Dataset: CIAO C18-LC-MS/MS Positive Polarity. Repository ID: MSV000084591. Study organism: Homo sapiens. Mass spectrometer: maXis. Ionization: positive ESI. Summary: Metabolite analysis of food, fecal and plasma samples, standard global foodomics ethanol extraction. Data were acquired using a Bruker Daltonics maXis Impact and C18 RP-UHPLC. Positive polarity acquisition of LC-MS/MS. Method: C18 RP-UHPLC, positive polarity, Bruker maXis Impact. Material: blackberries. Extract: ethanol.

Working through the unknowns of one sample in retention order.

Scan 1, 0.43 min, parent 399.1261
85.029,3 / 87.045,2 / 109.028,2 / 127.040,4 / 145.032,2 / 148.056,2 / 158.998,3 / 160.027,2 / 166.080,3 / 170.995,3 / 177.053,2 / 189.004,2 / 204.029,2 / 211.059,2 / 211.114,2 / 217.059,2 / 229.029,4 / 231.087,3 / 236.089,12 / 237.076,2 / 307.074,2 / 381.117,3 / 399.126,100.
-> Fragments with one fitting formula: 109.028 C6H5O2+, 85.029 C4H5O2+.

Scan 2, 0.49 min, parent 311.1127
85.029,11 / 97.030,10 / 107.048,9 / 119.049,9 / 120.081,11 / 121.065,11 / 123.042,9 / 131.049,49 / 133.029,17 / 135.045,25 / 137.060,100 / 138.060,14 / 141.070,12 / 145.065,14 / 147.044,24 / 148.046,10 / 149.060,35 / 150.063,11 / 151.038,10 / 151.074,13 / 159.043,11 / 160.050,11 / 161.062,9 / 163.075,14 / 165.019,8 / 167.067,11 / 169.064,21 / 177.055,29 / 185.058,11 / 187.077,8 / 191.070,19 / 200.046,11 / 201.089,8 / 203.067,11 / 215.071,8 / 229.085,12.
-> Losses from the precursor: C6H10O5 to 149.060, C6H12O6 to 131.049. Fragments with one fitting formula: 137.060 C8H9O2+. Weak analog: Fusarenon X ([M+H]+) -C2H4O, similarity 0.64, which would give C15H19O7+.

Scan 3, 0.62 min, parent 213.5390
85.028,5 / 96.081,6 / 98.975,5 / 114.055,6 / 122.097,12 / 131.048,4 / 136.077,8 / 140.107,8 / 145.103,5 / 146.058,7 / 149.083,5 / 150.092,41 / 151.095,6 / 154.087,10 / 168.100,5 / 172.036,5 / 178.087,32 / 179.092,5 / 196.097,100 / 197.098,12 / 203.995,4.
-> No confident match or formula.

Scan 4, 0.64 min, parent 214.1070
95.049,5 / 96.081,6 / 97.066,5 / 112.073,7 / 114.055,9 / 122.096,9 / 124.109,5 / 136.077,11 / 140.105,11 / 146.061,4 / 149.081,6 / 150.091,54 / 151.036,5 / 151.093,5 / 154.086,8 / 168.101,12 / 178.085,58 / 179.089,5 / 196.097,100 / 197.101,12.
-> C10H16NO4+; most likely C10H15NO4 as [M+H]+. No structure assigned. Confidence 0.80.
Peaks: 95.049 = C6H7O+ loss of C4H9NO3; 96.081 = C6H10N+ loss of C4H6O4; 114.055 = C5H8NO2+ loss of C5H8O2; 122.096 = C8H12N+ loss of C2H4O4; 149.081 = C6H13O4+ loss of C4H3N; 150.091 = C9H12NO+ loss of CH2O2 + H2O; 154.086 = C8H12NO2+ loss of C2H4O2; 168.101 = C9H14NO2+ loss of CH2O2; 178.085 = C10H12NO2+ loss of 2 H2O; 196.097 = C10H14NO3+ loss of H2O
Candidates for C10H15NO4 [M+H]+, with the chance of each: kainic acid, C=C(C)C1CNC(C(=O)O)C1CC(=O)O, p=0.09; O=C(O)CC1(C(=O)O)CN2CCC1CC2, p=0.03; something else, p=0.88

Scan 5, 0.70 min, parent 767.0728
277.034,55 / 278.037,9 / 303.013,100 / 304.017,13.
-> Best ion formula, uncertain: C34H23O21+. Confidence 0.64.
Peaks: 277.034 = C13H9O7+
Candidates for C34H24O22 [M+H-H2O]+, with the chance of each: Pedunculagin, O=C1OCC2OC(O)C3OC(=O)c4cc(O)c(O)c(O)c4-c4c(cc(O)c(O)c4O)C(=O)OC3C2OC(=O)c2cc(O)c(O)c(O)c2-c2c1cc(O)c(O)c2O, p=0.25; something else, p=0.75

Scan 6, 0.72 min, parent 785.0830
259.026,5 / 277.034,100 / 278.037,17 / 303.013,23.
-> C34H25O22+; most likely C34H24O22 as [M+H]+. No structure assigned. Confidence 0.98.
Peaks: 277.034 = C13H9O7+
Candidates for C34H24O22 [M+H]+, with the chance of each: Pedunculagin, O=C1OCC2OC(O)C3OC(=O)c4cc(O)c(O)c(O)c4-c4c(cc(O)c(O)c4O)C(=O)OC3C2OC(=O)c2cc(O)c(O)c(O)c2-c2c1cc(O)c(O)c2O, p=0.30; something else, p=0.70

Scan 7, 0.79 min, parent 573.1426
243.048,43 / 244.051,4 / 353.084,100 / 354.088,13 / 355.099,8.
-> C22H30NaO16+; most likely C22H30O16 as [M+Na]+. No structure assigned. Confidence 0.73.
Peaks: 243.048 = C8H12NaO7+; 353.084 = C14H18NaO9+; 355.099 = C14H20NaO9+

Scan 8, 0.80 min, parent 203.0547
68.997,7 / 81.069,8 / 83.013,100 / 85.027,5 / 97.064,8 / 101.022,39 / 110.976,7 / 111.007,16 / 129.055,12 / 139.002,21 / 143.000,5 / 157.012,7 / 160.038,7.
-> C8H11O6+; most likely C8H10O6 as [M+H]+. No structure assigned. Confidence 0.70.
Peaks: 68.997 = C3HO2+ loss of C5H10O4; 81.069 = C6H9+ loss of C2H2O6; 83.013 = C4H3O2+ loss of C4H8O4; 85.027 = C4H5O2+ loss of C4H6O4; 97.064 = C6H9O+ loss of C2H2O5; 101.022 = C4H5O3+ loss of C4H6O3; 111.007 = C5H3O3+ loss of C3H8O3; 129.055 = C6H9O3+ loss of C2H2O3; 157.012 = C6H5O5+ loss of C2H6O
Candidates for C8H10O6 [M+H]+, with the chance of each: Ethyl aconitate, CCOC(=O)C=C(CC(=O)O)C(=O)O, p=0.19; 3-ethoxycarbonylpent-2-enedioic acid, CCOC(=O)C(=CC(=O)O)CC(=O)O, p=0.11; 2-ethoxycarbonyl-5-oxooxolane-3-carboxylic acid, CCOC(=O)C1OC(=O)CC1C(=O)O, p=0.04; something else, p=0.66
